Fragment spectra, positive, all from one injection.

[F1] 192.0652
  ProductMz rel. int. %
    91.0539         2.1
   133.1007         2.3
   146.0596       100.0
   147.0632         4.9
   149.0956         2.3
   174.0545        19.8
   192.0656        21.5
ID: Likely (2-oxo-2,3-dihydro-1H-indol-3-yl)acetic acid, O=C(O)CC1C(O)=Nc2ccccc21 (C10H9NO3, [M+H]+). Retention time: 3.5 min.
Chance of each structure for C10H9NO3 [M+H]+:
- 77% (2-oxo-2,3-dihydro-1H-indol-3-yl)acetic acid, O=C(O)CC1C(O)=Nc2ccccc21
- 3% 4-hydroxy-1,2-dihydroquinoline-2-carboxylic acid, O=C(O)C1C=C(O)c2ccccc2N1
- 20% something else
Peaks:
- 146.0596 C9H8NO+ loss of CH2O2
- 174.0545 C10H8NO2+ loss of H2O
- 192.0656 C10H10NO3+ (precursor)

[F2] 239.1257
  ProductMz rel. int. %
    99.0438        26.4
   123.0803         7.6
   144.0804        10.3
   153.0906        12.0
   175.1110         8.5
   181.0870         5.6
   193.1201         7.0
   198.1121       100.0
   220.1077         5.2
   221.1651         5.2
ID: Low-mass fragments fit 153.0906 C9H13O2+, 144.0804 C10H10N+, 123.0803 C8H11O+, 99.0438 C5H7O2+. Retention time: 2.7 min.

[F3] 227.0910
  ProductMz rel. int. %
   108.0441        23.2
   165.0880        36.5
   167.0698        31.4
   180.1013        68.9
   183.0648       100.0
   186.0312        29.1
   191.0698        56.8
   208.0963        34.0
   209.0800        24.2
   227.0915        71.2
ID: C11H15O5+; most likely C11H14O5 as [M+H]+. No structure assigned. Retention time: 2.8 min.
Peaks:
- 167.0698 C9H11O3+ loss of C2H4O2
- 183.0648 C9H11O4+ loss of C2H4O
- 191.0698 C11H11O3+ loss of 2 H2O
- 209.0800 C11H13O4+ loss of H2O
- 227.0915 C11H15O5+ (precursor)

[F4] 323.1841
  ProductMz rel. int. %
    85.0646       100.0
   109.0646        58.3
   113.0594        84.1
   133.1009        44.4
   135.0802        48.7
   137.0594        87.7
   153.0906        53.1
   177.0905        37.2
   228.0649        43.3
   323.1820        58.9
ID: Low-mass fragments fit 153.0906 C9H13O2+, 137.0594 C8H9O2+, 135.0802 C9H11O+, 113.0594 C6H9O2+, 109.0646 C7H9O+, 85.0646 C5H9O+. Retention time: 3.4 min.

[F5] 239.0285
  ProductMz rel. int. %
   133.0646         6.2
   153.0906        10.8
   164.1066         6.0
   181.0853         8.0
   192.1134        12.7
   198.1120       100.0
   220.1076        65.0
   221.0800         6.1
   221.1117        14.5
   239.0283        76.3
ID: Not annotated. Retention time: 2.5 min.

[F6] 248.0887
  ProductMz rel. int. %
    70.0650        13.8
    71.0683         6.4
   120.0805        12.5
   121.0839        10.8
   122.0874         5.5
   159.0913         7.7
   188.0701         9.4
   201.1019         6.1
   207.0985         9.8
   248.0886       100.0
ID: Ion formula probably C11H15NNaO4+. This scan alone may not settle the call. Retention time: 3.1 min.

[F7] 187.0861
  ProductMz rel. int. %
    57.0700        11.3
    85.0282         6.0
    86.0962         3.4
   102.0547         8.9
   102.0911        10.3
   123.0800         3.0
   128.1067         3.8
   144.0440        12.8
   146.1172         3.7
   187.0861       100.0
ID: Ion formula probably C11H11N2O+. Another ion of the same compound would help confirm this. Retention time: 2.6 min.

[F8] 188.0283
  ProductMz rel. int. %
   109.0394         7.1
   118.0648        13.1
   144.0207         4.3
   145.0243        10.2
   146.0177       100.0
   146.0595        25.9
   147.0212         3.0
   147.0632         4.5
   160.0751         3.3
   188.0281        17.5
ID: Mass differences fit C2H2O to 146.0177. Low-mass fragments fit 109.0394 C5H5N2O+. Retention time: 3.1 min.

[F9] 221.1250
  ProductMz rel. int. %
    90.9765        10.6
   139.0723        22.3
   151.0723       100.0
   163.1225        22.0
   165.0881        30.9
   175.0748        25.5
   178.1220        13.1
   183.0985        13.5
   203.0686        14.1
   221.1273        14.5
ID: Unassigned. Retention time: 2.9 min.

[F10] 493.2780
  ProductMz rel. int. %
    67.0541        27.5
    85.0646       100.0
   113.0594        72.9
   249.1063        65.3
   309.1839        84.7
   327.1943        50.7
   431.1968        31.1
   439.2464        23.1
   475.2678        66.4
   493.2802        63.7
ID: C27H41O8+; most likely C27H40O8 as [M+H]+. No structure assigned. Class: Steroids and steroid derivatives. Retention time: 3.2 min.
Peaks:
- 67.0541 C5H7+
- 85.0646 C5H9O+
- 113.0594 C6H9O2+
- 327.1943 C21H27O3+ loss of C6H14O5
- 439.2464 C27H35O5+ loss of 3 H2O
- 475.2678 C27H39O7+ loss of H2O
- 493.2802 C27H41O8+ (precursor)

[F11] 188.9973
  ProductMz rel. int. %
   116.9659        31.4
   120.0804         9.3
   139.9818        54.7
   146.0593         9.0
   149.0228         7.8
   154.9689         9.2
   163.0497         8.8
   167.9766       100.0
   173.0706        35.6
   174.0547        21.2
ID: No annotation. Retention time: 2.4 min.

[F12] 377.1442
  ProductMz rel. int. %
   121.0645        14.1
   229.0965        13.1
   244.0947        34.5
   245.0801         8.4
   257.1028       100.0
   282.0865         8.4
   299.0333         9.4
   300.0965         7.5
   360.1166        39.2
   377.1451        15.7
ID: Likely Riboflavin, Cc1cc2nc3c(=O)[nH]c(=O)nc-3n(CC(O)C(O)C(O)CO)c2cc1C (C17H20N4O6, [M+H]+). Class: Pteridines and derivatives. Retention time: 3.2 min.
Chance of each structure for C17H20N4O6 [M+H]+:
- 77% Riboflavin, Cc1cc2nc3c(=O)[nH]c(=O)nc-3n(CC(O)C(O)C(O)CO)c2cc1C
- 23% something else
Peaks:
- 121.0645 C8H9O+
- 229.0965 C13H13N2O2+ loss of C4H8N2O4
- 244.0947 C12H12N4O2+•
- 245.0801 C14H13O4+ loss of C3H8N4O2
- 257.1028 C13H13N4O2+ loss of C4H8O4
- 282.0865 C15H12N3O3+ loss of C2H9NO3
- 300.0965 C15H14N3O4+ loss of C2H7NO2
- 377.1451 C17H21N4O6+ (precursor)

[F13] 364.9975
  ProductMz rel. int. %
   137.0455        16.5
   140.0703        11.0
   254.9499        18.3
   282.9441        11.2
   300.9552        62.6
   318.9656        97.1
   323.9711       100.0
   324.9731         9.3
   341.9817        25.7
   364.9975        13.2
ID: Likely inorganic or metal-containing ion. Retention time: 3.2 min.

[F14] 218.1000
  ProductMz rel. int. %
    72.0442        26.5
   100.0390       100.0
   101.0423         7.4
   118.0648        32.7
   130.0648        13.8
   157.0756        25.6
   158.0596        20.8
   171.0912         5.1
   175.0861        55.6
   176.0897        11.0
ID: Tentatively N-Acetyl-beta-oxotryptamine, CC(=O)NCC(=O)c1c[nH]c2ccccc12 (C12H12N2O2, [M+H]+). Class: Indoles and derivatives. What was isolated is the M+1 isotope of that ion. Retention time: 3.1 min.

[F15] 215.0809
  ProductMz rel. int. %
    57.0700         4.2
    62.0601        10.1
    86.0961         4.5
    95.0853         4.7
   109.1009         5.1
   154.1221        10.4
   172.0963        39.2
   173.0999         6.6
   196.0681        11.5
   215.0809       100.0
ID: Composition C12H11N2O2+; not identified further. This scan alone may not settle the call. Retention time: 2.8 min.

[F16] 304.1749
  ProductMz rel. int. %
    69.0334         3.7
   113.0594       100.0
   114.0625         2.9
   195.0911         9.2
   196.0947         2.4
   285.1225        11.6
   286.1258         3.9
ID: C14H26NO6+; most likely C14H22O6 as [M+NH4]+. No structure assigned. This scan alone may not settle the call. Retention time: 2.3 min.
Peaks:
- 113.0594 C6H9O2+ loss of C8H17NO4

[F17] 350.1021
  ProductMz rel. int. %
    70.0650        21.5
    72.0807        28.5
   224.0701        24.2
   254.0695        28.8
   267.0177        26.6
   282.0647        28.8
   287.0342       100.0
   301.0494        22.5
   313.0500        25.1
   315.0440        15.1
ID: Ranked ion formulas (unconfirmed): C14H22Cl2N3O3+ 0.11. Low-mass fragments fit 72.0807 C4H10N+, 70.0650 C4H8N+. Often a marker: 70.0650 (proline immonium); isomers are possible. Retention time: 2.8 min.

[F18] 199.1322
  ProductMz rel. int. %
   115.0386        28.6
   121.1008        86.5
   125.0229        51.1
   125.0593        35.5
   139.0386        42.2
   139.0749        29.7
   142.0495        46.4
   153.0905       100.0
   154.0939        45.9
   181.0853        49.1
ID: Composition C11H19O3+; not identified further. This scan alone may not settle the call. Retention time: 2.7 min.

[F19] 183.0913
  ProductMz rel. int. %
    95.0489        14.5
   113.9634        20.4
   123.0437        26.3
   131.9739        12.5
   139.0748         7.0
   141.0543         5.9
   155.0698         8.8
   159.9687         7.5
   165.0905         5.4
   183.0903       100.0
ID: Not annotated. Retention time: 2.9 min.

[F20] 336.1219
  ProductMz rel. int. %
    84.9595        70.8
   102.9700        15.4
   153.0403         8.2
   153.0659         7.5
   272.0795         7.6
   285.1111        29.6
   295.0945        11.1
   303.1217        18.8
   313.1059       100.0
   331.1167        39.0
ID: Reads as calcium adduct ion (CaC14H22N3O4+). Retention time: 2.8 min.

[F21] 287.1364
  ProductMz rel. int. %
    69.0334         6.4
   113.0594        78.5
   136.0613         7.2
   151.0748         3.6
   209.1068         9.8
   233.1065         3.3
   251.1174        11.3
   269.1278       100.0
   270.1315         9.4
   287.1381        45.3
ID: Low-mass fragments fit 136.0613 C5H6N5+, 113.0594 C6H9O2+, 69.0334 C4H5O+. Retention time: 2.7 min.

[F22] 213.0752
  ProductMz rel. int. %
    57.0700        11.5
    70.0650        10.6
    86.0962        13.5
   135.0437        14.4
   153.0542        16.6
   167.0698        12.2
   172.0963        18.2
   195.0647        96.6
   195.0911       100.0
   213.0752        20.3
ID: Mass differences fit H2O to 195.0647, CH2O2 to 167.0698, C2H4O2 to 153.0542. Low-mass fragments fit 153.0542 C8H9O3+, 70.0650 C4H8N+, 57.0700 C4H9+. Retention time: 2.9 min.

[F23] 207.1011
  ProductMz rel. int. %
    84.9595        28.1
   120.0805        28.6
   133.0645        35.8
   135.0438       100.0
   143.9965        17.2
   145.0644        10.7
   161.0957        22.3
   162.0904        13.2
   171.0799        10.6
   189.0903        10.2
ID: Ranked ion formulas (unconfirmed): C12H15O3+ 0.89. Assuming C12H15O3+: peaks explained: 189.0903 C12H13O2+, 171.0799 C12H11O+, 161.0957 C11H13O+, 145.0644 C10H9O+, 135.0438 C8H7O2+, 133.0645 C9H9O+. Mass differences fit H2O to 189.0903, 2 H2O to 171.0799, CH2O2 to 161.0957. Retention time: 2.3 min.

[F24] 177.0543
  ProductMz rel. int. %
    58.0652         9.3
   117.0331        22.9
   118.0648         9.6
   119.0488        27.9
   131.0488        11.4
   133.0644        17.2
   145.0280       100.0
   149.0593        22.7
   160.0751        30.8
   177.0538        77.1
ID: C10H9O3+; most likely C10H8O3 as [M+H]+. No structure assigned. Retention time: 3.1 min.
Peaks:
- 117.0331 C8H5O+ loss of C2H4O2
- 119.0488 C8H7O+ loss of C2H2O2
- 131.0488 C9H7O+ loss of CH2O2
- 133.0644 C9H9O+ loss of CO2
- 145.0280 C9H5O2+ loss of CH4O
- 149.0593 C9H9O2+ loss of CO
- 177.0538 C10H9O3+ (precursor)

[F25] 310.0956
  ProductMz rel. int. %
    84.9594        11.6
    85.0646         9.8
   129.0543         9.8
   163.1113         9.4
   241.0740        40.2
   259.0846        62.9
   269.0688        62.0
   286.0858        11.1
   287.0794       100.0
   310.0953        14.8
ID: Low-mass fragments fit 163.1113 C11H15O+, 129.0543 C6H9O3+, 85.0646 C5H9O+. Retention time: 3.3 min.

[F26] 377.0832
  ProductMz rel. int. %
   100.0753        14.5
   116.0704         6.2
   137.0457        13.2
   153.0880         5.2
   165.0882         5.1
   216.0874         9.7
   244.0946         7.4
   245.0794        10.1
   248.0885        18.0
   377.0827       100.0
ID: Low-mass fragments fit 137.0457 C5H5N4O+, 116.0704 C5H10NO2+, 100.0753 C5H10NO+. Retention time: 3.0 min.

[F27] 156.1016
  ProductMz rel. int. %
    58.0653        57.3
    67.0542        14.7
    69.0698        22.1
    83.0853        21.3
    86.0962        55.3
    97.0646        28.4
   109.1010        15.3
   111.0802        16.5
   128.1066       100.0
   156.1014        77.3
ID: Tentatively Bemegride, CCC1(C)CC(=O)NC(=O)C1 or a related isomer (C8H13NO2, [M+H]+). Retention time: 2.5 min.
Chance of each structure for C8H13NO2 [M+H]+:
- 35% Bemegride, CCC1(C)CC(=O)NC(=O)C1
- 5% 3,3-diethylpyrrolidine-2,5-dione, CCC1(CC)CC(=O)NC1=O
- 60% something else
Peaks:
- 58.0653 C3H8N+ loss of C5H6O2
- 67.0542 C5H7+ loss of C3H7NO2
- 69.0698 C5H9+ loss of C3H5NO2
- 83.0853 C6H11+ loss of C2H3NO2
- 86.0962 C5H12N+ loss of C3H2O2
- 97.0646 C6H9O+ loss of C2H5NO
- 111.0802 C7H11O+ loss of CH3NO
- 128.1066 C7H14NO+ loss of CO
- 156.1014 C8H14NO2+ (precursor)

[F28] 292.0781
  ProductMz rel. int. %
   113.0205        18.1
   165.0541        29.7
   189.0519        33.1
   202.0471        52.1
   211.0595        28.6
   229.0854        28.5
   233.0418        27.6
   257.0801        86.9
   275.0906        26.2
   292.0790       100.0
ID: Ion formula probably C12H15NNaO6+. Another ion of the same compound would help confirm this. Retention time: 2.8 min.
Peaks:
- 113.0205 C3H6NaO3+ loss of C9H9NO3
- 165.0541 C9H9O3+ loss of C3H6NNaO3
- 189.0519 C9H10NaO3+ loss of C3H5NO3
- 202.0471 C9H9NNaO3+ loss of C3H6O3
- 211.0595 C10H11O5+ loss of C2H4NNaO
- 233.0418 C10H10NaO5+ loss of C2H5NO
- 292.0790 C12H15NNaO6+ (precursor)

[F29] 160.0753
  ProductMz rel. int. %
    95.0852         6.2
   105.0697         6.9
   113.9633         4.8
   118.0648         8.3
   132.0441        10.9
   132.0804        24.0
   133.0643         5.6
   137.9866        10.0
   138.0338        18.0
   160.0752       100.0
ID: Composition C10H10NO+; not identified further. Retention time: 2.4 min.

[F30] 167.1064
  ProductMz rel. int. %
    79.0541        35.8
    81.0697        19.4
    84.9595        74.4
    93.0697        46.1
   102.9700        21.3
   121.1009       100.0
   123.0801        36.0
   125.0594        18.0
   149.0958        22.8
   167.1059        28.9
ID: C10H15O2+; most likely C10H14O2 as [M+H]+. No structure assigned. Retention time: 3.0 min.
Chance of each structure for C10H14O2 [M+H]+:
- 20% Perillic acid, C=C(C)C1CC=C(C(=O)O)CC1
- 6% myrtenic acid, CC1(C)C2CC=C(C(=O)O)C1C2
- 74% something else
Peaks:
- 79.0541 C6H7+ loss of C4H8O2
- 81.0697 C6H9+ loss of C4H6O2
- 93.0697 C7H9+ loss of C3H6O2
- 123.0801 C8H11O+ loss of C2H4O
- 125.0594 C7H9O2+ loss of C3H6
- 149.0958 C10H13O+ loss of H2O
- 167.1059 C10H15O2+ (precursor)

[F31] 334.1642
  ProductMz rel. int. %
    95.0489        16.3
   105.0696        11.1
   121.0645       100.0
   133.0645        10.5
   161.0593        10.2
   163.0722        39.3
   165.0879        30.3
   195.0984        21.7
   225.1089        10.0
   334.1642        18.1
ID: Ion formula probably C18H24NO5+. Retention time: 3.3 min.
Peaks:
- 95.0489 C6H7O+
- 105.0696 C8H9+
- 121.0645 C8H9O+
- 133.0645 C9H9O+
- 161.0593 C10H9O2+ loss of C8H15NO3
- 334.1642 C18H24NO5+ (precursor)

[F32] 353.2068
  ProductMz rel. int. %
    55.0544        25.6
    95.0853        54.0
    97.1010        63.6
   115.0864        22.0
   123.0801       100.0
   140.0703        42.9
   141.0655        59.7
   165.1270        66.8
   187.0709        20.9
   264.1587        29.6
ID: Ranked ion formulas (unconfirmed): C18H29N2O5+ 0.21. Low-mass fragments fit 165.1270 C11H17O+, 141.0655 C6H9N2O2+, 140.0703 C7H10NO2+, 123.0801 C8H11O+, 115.0864 C5H11N2O+, 97.1010 C7H13+, 95.0853 C7H11+, 55.0544 C4H7+. Retention time: 3.2 min.

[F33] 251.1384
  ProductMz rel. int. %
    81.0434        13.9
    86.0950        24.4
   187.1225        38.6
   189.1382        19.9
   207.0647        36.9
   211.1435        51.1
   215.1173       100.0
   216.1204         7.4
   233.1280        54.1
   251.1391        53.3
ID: C13H19N2O3+; most likely C13H18N2O3 as [M+H]+. No structure assigned. Retention time: 2.8 min.
Peaks:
- 187.1225 C12H15N2+ loss of CH2O2 + H2O
- 189.1382 C12H17N2+ loss of CH2O3
- 215.1173 C13H15N2O+ loss of 2 H2O
- 233.1280 C13H17N2O2+ loss of H2O
- 251.1391 C13H19N2O3+ (precursor)

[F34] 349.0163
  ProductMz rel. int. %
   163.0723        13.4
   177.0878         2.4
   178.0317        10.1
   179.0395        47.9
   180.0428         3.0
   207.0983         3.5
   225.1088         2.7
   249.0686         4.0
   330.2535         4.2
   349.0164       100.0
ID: Ion formula probably C17H11ClN2NaOS+. This scan alone may not settle the call. Retention time: 3.4 min.
Chance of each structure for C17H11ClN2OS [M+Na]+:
- 24% N#CC(=C(O)C(Cl)c1ccccc1)c1nc2ccccc2s1
- 5% N#CC(C(=O)C(Cl)c1ccccc1)c1nc2ccccc2s1
- 71% something else
Peaks:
- 178.0317 C9H8NOS+ loss of C8H3ClNNa
- 179.0395 C9H9NOS+•
- 349.0164 C17H11ClN2NaOS+ (precursor)

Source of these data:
Sample origin: Alternaria
Instrument: Q Exactive
Preparation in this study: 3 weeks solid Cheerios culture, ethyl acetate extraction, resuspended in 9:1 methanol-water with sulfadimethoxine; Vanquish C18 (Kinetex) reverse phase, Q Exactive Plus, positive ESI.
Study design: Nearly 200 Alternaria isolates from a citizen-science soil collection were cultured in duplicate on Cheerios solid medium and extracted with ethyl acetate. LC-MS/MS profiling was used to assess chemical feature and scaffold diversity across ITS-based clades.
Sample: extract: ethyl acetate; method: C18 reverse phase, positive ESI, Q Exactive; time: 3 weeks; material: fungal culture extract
Title: Chemical and Genetic Fungal Diversity
